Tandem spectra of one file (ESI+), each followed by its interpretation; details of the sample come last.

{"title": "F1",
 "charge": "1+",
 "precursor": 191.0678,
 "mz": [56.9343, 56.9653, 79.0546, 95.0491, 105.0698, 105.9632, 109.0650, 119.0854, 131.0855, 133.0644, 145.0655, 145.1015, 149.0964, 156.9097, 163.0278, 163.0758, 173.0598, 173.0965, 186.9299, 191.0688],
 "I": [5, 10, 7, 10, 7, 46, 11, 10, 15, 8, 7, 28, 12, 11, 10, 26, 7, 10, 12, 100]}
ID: Ion formula probably C9H12NaO3+. Retention time: 1.6 min.

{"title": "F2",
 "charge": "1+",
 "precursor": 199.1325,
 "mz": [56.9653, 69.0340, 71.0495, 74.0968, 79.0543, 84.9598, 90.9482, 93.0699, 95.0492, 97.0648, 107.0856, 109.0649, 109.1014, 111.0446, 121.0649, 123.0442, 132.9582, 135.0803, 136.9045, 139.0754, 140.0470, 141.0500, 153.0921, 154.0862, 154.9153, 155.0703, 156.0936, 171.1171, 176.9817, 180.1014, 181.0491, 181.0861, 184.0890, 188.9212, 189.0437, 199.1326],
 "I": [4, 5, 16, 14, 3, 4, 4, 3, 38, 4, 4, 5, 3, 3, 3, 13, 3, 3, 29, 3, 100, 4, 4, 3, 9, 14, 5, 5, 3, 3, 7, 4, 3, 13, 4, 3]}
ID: C11H19O3+; most likely C11H18O3 as [M+H]+. No structure assigned. Retention time: 1.6 min.

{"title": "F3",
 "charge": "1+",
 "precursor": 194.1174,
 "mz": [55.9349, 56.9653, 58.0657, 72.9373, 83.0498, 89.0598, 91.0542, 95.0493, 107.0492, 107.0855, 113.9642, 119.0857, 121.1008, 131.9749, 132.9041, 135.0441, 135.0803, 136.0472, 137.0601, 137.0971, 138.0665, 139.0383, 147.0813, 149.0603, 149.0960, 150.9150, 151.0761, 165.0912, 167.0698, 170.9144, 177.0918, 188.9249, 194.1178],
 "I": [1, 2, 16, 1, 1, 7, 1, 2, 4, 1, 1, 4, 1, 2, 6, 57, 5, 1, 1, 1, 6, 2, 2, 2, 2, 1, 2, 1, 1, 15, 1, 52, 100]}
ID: [M]+ of C11H16NO2; a weak lead is (4-carboxyphenyl)methyl-trimethylazanium, C[N+](C)(C)Cc1ccc(C(=O)O)cc1 or something close to it. Retention time: 1.6 min.
Peak formulas, by exact mass: 194.1178: C11H16NO2+ (precursor) | 135.0803: C9H11O+ (loss of C2H5NO) | 135.0441: C8H7O2+ (loss of C3H9N) | 119.0857: C9H11+ (loss of C2H5NO2) | 107.0492: C7H7O+ (loss of C4H9NO) | 58.0657: C3H8N+
Possible structures for C11H16NO2 [M]+ (probability): (4-carboxyphenyl)methyl-trimethylazanium, C[N+](C)(C)Cc1ccc(C(=O)O)cc1 (0.49) | (3-carboxyphenyl)methyl-trimethylazanium, C[N+](C)(C)Cc1cccc(C(=O)O)c1 (0.03) | something else (0.48)

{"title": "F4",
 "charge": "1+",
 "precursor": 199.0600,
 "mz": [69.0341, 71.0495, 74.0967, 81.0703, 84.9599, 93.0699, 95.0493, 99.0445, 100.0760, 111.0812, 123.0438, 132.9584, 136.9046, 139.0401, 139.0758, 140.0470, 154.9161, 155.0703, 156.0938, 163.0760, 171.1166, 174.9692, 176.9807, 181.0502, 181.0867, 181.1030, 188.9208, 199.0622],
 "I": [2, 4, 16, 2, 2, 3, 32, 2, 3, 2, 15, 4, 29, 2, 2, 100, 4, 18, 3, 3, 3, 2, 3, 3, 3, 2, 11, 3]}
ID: [M+H]+ of C9H10O5; a weak lead is Syringic acid, COc1cc(C(=O)O)cc(OC)c1O or something close to it. Likely class: Benzene and substituted derivatives. Retention time: 1.6 min.
Peak formulas, by exact mass: 199.0622: C9H11O5+ (precursor) | 155.0703: C8H11O3+ (loss of CO2) | 140.0470: C7H8O3+• | 123.0438: C7H7O2+ (loss of C2H4O3) | 95.0493: C6H7O+ | 71.0495: C4H7O+
Possible structures for C9H10O5 [M+H]+ (probability): Syringic acid, COc1cc(C(=O)O)cc(OC)c1O (0.33) | 3-Hydroxy-4,5-dimethoxybenzoic acid, COc1cc(C(=O)O)cc(O)c1OC (0.19) | something else (0.48)

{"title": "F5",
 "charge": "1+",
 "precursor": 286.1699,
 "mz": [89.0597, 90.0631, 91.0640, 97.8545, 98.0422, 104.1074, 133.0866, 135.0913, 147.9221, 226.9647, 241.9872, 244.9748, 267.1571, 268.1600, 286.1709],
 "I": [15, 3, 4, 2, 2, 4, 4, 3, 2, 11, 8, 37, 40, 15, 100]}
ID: Fragments with one fitting formula: 135.0913 C8H11N2+, 104.1074 C5H14NO+. Formula: undetermined. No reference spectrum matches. Retention time: 1.7 min.

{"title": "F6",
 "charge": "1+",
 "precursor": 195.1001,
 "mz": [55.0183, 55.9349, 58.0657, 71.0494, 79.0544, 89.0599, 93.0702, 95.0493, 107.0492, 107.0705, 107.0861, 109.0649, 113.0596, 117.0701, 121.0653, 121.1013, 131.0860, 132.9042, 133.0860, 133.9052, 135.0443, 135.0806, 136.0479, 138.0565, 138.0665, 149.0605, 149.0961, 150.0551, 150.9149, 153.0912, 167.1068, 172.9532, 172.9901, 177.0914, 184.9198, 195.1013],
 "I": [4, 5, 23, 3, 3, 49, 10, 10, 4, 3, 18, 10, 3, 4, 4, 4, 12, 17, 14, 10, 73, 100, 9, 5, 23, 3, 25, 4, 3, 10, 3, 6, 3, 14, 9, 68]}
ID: C11H15O3+; most likely C11H14O3 as [M+H]+. No structure assigned. Retention time: 1.7 min.
Peak formulas, by exact mass: 195.1013: C11H15O3+ (precursor) | 177.0914: C11H13O2+ (loss of H2O) | 153.0912: C9H13O2+ (loss of C2H2O) | 149.0961: C10H13O+ (loss of CH2O2) | 135.0806: C9H11O+ (loss of C2H4O2) | 135.0443: C8H7O2+ (loss of C3H8O) | 131.0860: C10H11+ (loss of CH2O2 + H2O) | 121.1013: C9H13+ (loss of C2H2O3) | 121.0653: C8H9O+ (loss of C3H6O2) | 117.0701: C9H9+ (loss of C2H6O3) | 109.0649: C7H9O+ (loss of C4H6O2) | 107.0861: C8H11+ (loss of C3H4O3) | 95.0493: C6H7O+ | 93.0702: C7H9+ | 55.0183: C3H3O+

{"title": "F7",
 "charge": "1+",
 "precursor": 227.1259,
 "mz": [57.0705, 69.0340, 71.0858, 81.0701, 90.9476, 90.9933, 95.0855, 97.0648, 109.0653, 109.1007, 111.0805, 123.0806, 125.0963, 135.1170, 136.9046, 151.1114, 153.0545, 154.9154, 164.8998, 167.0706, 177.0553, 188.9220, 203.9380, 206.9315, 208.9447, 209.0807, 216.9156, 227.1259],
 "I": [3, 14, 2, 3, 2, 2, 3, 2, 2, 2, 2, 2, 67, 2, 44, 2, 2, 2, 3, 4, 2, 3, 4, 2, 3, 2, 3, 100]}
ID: Formula: undetermined. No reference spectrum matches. Retention time: 1.7 min.

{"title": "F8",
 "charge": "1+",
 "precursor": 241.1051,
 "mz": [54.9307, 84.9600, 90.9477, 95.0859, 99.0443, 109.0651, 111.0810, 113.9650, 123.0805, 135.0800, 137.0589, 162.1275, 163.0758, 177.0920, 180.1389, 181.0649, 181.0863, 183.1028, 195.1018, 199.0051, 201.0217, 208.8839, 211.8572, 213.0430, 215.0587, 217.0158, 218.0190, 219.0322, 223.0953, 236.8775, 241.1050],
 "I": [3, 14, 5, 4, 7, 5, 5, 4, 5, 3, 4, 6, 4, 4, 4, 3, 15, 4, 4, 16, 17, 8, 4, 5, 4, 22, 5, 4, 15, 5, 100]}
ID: Precursor loses H2O to 223.0953. Fragments with one fitting formula: 123.0805 C8H11O+, 111.0810 C7H11O+, 99.0443 C5H7O2+, 95.0859 C7H11+. Formula: undetermined. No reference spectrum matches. Retention time: 1.8 min.

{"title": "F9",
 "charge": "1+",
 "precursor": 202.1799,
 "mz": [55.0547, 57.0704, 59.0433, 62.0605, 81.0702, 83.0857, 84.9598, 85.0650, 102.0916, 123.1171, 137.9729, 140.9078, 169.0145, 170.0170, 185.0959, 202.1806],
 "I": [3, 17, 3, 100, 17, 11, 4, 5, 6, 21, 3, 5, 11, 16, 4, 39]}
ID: [M+H]+ of C11H23NO2, probably 4-Hydroxy-1-(2-hydroxyethyl)-2,2,6,6-tetramethylpiperidine, CC1(C)CC(O)CC(C)(C)N1CCO. Retention time: 1.8 min.
Peak formulas, by exact mass: 202.1806: C11H24NO2+ (precursor) | 123.1171: C9H15+ (loss of C2H9NO2) | 102.0916: C5H12NO+ | 85.0650: C5H9O+ | 83.0857: C6H11+ | 81.0702: C6H9+ | 62.0605: C2H8NO+ | 57.0704: C4H9+
Possible structures for C11H23NO2 [M+H]+ (probability): 4-Hydroxy-1-(2-hydroxyethyl)-2,2,6,6-tetramethylpiperidine, CC1(C)CC(O)CC(C)(C)N1CCO (0.82) | something else (0.18)

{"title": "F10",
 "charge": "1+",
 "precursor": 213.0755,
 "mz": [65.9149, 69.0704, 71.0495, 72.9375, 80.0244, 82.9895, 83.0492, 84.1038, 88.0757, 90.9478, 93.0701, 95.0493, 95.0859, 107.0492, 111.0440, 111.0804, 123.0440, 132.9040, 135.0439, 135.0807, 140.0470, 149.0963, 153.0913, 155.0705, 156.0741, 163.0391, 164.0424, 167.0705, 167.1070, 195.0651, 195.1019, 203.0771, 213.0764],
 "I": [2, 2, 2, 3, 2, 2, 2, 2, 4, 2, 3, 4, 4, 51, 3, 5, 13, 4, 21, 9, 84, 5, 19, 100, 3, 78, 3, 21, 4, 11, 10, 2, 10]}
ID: [M+H]+ of C10H12O5, probably Danielone, COc1cc(C(=O)CO)cc(OC)c1O. Likely class: Organooxygen compounds. Retention time: 1.8 min.
Peak formulas, by exact mass: 213.0764: C10H13O5+ (precursor) | 195.0651: C10H11O4+ (loss of H2O) | 167.0705: C9H11O3+ (loss of CH2O2) | 163.0391: C9H7O3+ (loss of CH6O2) | 155.0705: C8H11O3+ from *c1cc(OC)c(O)c(OC)c1 | 140.0470: C7H8O3+• | 135.0807: C9H11O+ (loss of CH2O4) | 135.0439: C8H7O2+ methylenedioxybenzyl or methoxybenzoyl | 123.0440: C7H7O2+ (loss of C3H6O3) | 111.0804: C7H11O+ | 107.0492: C7H7O+ | 95.0493: C6H7O+
Possible structures for C10H12O5 [M+H]+ (probability): Danielone, COc1cc(C(=O)CO)cc(OC)c1O (0.74) | something else (0.26)

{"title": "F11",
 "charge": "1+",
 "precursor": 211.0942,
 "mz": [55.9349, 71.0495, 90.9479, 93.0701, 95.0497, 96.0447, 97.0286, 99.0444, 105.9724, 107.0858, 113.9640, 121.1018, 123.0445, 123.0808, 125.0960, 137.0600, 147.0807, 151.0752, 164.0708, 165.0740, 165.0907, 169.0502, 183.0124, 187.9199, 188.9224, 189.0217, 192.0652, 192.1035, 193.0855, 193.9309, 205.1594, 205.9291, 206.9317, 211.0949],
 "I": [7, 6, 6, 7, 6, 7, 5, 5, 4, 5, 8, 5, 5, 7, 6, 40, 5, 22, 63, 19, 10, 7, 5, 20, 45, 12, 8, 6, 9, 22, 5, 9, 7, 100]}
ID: Fragments with one fitting formula: 137.0600 C8H9O2+, 125.0960 C8H13O+, 99.0444 C5H7O2+, 71.0495 C4H7O+. Formula: undetermined. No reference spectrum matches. Retention time: 1.8 min.

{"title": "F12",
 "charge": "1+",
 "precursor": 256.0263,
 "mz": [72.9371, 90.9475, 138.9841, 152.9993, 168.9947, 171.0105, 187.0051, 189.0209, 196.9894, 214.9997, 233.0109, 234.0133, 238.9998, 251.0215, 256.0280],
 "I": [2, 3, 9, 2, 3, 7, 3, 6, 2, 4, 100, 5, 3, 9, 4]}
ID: Probably not a sample metabolite as such: iron adduct ion, FeC9H14NO4+. Retention time: 1.9 min.

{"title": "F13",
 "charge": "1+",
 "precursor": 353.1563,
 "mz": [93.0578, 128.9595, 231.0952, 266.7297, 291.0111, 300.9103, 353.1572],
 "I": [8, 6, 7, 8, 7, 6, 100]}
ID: Ion formula probably C16H26NaO7+. This scan alone may not settle the call. Retention time: 1.9 min.

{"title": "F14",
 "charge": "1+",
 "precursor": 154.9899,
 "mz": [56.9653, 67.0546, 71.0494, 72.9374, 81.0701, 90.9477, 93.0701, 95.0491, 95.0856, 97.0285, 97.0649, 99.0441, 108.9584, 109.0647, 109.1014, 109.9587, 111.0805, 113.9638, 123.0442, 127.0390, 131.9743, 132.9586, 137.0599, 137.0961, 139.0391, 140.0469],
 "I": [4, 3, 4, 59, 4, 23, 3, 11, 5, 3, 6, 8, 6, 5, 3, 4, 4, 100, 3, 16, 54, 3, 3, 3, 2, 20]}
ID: Reads as inorganic or metal-containing ion. Retention time: 1.9 min.

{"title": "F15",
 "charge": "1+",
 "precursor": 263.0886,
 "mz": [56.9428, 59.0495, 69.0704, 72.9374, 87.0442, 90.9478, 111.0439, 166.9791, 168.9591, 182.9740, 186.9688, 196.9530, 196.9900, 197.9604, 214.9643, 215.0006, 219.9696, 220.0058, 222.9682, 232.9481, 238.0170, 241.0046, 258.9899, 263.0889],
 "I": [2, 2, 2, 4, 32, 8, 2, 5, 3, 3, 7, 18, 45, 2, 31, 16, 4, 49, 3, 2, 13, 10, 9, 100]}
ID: Ion formula probably C12H16NaO5+. This ion alone may not settle the call. Some main peaks are unassigned, so the spectrum may be mixed. Retention time: 1.9 min.

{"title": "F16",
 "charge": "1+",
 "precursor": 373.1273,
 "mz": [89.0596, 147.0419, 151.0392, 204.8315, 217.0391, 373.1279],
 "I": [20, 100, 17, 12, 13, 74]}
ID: Ion formula probably C20H21O7+. Retention time: 1.9 min.

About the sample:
Instrument: Q Exactive
This injection: method: C18 RP-UHPLC Q Exactive positive; run type: blank
Dataset: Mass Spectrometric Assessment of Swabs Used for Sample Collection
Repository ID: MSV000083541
